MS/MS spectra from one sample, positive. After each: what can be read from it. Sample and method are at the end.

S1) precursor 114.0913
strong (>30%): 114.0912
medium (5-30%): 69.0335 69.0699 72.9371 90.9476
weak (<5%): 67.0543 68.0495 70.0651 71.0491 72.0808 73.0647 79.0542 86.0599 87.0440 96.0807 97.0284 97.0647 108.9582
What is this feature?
Mass differences fit H2O to 96.0807, H2O + NH3 to 79.0542, CH3NO to 69.0699, C2H7N to 69.0335. Peaks explained: 79.0542 C6H7+, 69.0699 C5H9+, 69.0335 C4H5O+. Likely formula C6H11NO ([M+H]+, ion C6H12NO+). It comes off at 1.3 min.
Candidates for C6H11NO [M+H]+, with the chance of each: Caprolactam, OC1=NCCCCC1 0.25; 3-iminohexan-2-one, CCCC(=N)C(C)=O 0.05; something else 0.70

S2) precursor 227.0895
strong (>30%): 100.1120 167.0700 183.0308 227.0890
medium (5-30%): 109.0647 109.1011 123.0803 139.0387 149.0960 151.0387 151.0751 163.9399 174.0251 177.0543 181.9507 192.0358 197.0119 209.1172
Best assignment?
Ion formula C9H16NaO5+; adduct and structure open. Another ion of the same compound would help confirm this. It comes off at 1.3 min.

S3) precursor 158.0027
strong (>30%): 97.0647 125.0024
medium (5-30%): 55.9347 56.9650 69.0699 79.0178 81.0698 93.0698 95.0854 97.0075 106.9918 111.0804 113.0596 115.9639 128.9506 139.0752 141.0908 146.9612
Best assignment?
By mass alone: 79.0178 C5H3O+. No confident formula. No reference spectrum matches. It comes off at 1.4 min.

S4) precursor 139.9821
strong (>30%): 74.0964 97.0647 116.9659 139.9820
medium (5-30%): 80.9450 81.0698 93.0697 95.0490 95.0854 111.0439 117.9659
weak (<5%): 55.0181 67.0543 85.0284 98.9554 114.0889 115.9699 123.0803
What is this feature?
No confident formula. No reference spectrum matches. It comes off at 1.3 min.

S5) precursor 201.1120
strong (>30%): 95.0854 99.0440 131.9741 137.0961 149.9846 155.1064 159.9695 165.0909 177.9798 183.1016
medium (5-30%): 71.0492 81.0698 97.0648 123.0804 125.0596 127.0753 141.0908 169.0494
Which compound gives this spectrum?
Mass differences fit H2O to 183.1016, 2 H2O to 165.0909, CH2O2 to 155.1064, CH2O2 + H2O to 137.0961. Main product ions: 183.1016 C10H15O3+, 165.0909 C10H13O2+, 155.1064 C9H15O2+, 99.0440 C5H7O2+. Likely formula C10H16O4 ([M+H]+, ion C10H17O4+). It comes off at 1.4 min.
Candidates for C10H16O4 [M+H]+, with the chance of each: 6,9-dioxo-decanoic acid, CC(=O)CCC(=O)CCCCC(=O)O 0.30; something else 0.70

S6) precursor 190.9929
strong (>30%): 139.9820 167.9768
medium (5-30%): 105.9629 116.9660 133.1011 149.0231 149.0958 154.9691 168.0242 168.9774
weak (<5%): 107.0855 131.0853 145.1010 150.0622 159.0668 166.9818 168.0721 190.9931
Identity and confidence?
Reads as inorganic or metal-containing ion. It comes off at 1.3 min.

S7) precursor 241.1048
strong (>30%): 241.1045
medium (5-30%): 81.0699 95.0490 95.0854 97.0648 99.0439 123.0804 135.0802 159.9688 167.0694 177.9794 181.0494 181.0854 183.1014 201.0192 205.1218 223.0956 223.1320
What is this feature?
Tentative composition C10H18NaO5+. Another ion of the same compound would help confirm this. It comes off at 1.4 min.

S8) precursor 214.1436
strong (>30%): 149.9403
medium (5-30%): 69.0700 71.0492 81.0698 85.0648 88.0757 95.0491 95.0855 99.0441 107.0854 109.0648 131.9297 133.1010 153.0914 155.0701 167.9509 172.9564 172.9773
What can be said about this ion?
Fragment formulas: 95.0855 C7H11+, 95.0491 C6H7O+, 81.0698 C6H9+. Likely formula C11H16O3 ([M+NH4]+, ion C11H20NO3+). Some main peaks are unassigned, so the spectrum may be mixed. It comes off at 1.4 min.

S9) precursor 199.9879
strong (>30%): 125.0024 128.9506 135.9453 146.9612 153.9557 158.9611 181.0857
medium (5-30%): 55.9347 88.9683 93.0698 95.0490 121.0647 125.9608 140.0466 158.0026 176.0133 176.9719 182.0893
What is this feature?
Probably not a sample metabolite as such: iron adduct ion, FeC5H8N2O3+. It comes off at 1.2 min.

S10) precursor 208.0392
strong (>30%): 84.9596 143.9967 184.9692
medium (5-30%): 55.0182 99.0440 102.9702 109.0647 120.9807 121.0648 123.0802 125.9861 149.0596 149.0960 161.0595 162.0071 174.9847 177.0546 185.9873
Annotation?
By mass alone: 55.0182 C3H3O+. No confident formula. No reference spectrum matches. It comes off at 1.4 min.

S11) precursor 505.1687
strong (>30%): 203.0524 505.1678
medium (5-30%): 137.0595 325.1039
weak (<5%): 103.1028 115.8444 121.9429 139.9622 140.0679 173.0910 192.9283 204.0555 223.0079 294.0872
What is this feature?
Fragment formulas: 325.1039 C17H18NaO5+, 203.0524 C6H12NaO6+, 137.0595 C8H9O2+. [M+Na]+ of C23H30O11; a weak lead is Hovetrichoside A, COc1cc(C(CO)C(OC2OC(CO)C(O)C(O)C2O)c2ccc(O)c(OC)c2)ccc1O or something close to it. Class: Stilbenes. It comes off at 1.3 min.
Candidates for C23H30O11 [M+Na]+, with the chance of each: Hovetrichoside A, COc1cc(C(CO)C(OC2OC(CO)C(O)C(O)C2O)c2ccc(O)c(OC)c2)ccc1O 0.61; something else 0.39

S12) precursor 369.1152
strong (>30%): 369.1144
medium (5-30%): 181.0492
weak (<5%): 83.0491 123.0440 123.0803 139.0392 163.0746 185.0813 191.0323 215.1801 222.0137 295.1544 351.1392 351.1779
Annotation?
Assigned ions: 191.0323 C8H8NaO4+, 185.0813 C9H13O4+, 181.0492 C9H9O4+, 139.0392 C7H7O3+, 123.0440 C7H7O2+, 83.0491 C5H7O+. Tentative composition C15H22NaO9+. It comes off at 1.5 min.

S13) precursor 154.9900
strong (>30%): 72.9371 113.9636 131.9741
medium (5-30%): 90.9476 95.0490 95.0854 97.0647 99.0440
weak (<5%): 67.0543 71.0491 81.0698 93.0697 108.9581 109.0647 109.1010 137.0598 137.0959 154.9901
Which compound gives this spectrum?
Reads as inorganic or metal-containing ion. It comes off at 1.4 min.

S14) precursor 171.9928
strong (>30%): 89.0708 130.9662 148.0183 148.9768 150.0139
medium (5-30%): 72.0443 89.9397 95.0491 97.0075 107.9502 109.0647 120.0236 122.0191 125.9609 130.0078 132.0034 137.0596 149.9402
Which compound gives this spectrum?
Probably not a sample metabolite as such: iron adduct ion, FeC4H8N2O2+. This scan alone may not settle the call. It comes off at 1.2 min.

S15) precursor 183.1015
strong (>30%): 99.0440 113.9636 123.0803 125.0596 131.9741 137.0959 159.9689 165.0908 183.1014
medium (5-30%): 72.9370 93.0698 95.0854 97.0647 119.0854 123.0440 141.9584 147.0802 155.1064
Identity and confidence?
Mass differences fit H2O to 165.0908, CO to 155.1064, 2 H2O to 147.0802, CH2O2 to 137.0959. Assigned ions: 165.0908 C10H13O2+, 137.0959 C9H13O+, 125.0596 C7H9O2+, 99.0440 C5H7O2+. Likely formula C10H14O3 ([M+H]+, ion C10H15O3+). It comes off at 1.3 min.

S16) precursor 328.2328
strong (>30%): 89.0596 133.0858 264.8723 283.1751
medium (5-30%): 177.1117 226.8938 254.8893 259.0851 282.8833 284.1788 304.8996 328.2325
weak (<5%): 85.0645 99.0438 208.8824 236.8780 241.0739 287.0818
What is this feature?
Mass differences fit C2H7N to 283.1751. Assigned ions: 283.1751 C12H27O7+, 133.0858 C6H13O3+, 89.0596 C4H9O2+. Tentative composition C14H34NO7+. It comes off at 1.2 min.
Candidates for C14H30O7 [M+NH4]+, with the chance of each: CCOCCOCCOCCOCCOCCOCCO 0.28; CCC(O)COCCOCCOCCOCCOCCO 0.07; something else 0.65

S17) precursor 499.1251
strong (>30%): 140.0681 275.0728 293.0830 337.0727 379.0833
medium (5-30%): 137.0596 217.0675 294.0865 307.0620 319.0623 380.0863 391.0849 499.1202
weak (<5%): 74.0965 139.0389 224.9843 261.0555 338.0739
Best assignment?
Mass differences fit C6H10O5 to 337.0727. By mass alone: 137.0596 C8H9O2+. No confident formula. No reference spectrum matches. It comes off at 1.2 min.

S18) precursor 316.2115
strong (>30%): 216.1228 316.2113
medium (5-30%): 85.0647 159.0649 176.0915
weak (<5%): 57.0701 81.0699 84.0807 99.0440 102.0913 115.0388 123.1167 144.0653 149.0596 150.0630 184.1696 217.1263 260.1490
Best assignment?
[M+H]+ of C16H29NO5; best candidate, uncertain: COC(=O)CCC(=O)OCCN1C(C)(C)CC(O)CC1(C)C. It comes off at 1.2 min.
Candidates for C16H29NO5 [M+H]+, with the chance of each: COC(=O)CCC(=O)OCCN1C(C)(C)CC(O)CC1(C)C 0.66; C=C(CC(=O)OC)OOCCN1C(C)(C)CC(O)CC1(C)C 0.06; COC(=O)CCC(=O)OCCN1C(C)(C)CCC(O)C1(C)C 0.03; something else 0.25

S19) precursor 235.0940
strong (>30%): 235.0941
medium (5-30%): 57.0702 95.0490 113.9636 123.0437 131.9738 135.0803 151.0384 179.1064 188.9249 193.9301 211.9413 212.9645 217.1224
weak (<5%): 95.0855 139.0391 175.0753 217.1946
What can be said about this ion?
Peaks explained: 151.0384 C8H7O3+, 135.0803 C9H11O+, 123.0437 C7H7O2+, 95.0855 C7H11+, 95.0490 C6H7O+, 57.0702 C4H9+. Tentative composition C11H16NaO4+. It comes off at 1.4 min.

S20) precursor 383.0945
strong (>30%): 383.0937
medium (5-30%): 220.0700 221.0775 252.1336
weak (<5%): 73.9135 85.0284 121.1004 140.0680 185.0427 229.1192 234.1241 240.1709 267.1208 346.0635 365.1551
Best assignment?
Assigned ions: 221.0775 C10H14NaO4+, 185.0427 C6H10NaO5+. Tentative composition C15H20NaO10+. It comes off at 1.4 min.

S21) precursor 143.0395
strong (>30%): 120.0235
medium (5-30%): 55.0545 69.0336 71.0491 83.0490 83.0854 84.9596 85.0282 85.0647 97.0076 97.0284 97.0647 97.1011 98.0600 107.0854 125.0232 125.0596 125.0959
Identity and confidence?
By mass alone: 98.0600 C5H8NO+, 97.0647 C6H9O+, 71.0491 C4H7O+. No confident formula. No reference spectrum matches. It comes off at 1.3 min.

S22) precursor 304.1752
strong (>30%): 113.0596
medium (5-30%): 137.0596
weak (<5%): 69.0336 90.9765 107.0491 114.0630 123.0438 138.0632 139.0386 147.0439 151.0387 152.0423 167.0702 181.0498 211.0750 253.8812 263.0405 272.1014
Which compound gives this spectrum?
Main product ions: 151.0387 C8H7O3+, 137.0596 C8H9O2+, 113.0596 C6H9O2+. Likely C=C(C)C(=O)OCCOCCOCCOC(=O)C(=C)C (C14H22O6, [M+NH4]+). Class: Carboxylic acids and derivatives. It comes off at 1.2 min.
Candidates for C14H22O6 [M+NH4]+, with the chance of each: C=C(C)C(=O)OCCOCCOCCOC(=O)C(=C)C 0.76; something else 0.24

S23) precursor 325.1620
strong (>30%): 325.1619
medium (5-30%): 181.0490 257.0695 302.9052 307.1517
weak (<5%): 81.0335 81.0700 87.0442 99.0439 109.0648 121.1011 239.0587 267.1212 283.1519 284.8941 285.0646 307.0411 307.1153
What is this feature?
Mass differences fit H2O to 307.1517, C2H2O to 283.1519. Peaks explained: 307.1517 C15H24NaO5+, 87.0442 C4H7O2+, 81.0700 C6H9+. Likely formula C15H26O6 ([M+Na]+, ion C15H26NaO6+). It comes off at 1.2 min.

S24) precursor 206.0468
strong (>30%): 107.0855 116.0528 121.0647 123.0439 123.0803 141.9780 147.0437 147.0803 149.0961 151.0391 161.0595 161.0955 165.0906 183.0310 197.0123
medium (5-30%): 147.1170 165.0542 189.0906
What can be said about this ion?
No confident formula. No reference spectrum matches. It comes off at 1.5 min.

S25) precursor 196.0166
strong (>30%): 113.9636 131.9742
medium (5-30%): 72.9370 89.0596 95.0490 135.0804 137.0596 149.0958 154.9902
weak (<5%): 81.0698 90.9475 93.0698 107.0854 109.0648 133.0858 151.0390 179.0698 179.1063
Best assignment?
Probably not a sample metabolite as such: iron adduct ion, FeC6H10N3O+. It comes off at 1.4 min.

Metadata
Source given for the study: built environment
Instrument: Q Exactive
Method: C18 positive ESI Q Exactive Plus
Extract: 50% ethanol
Study: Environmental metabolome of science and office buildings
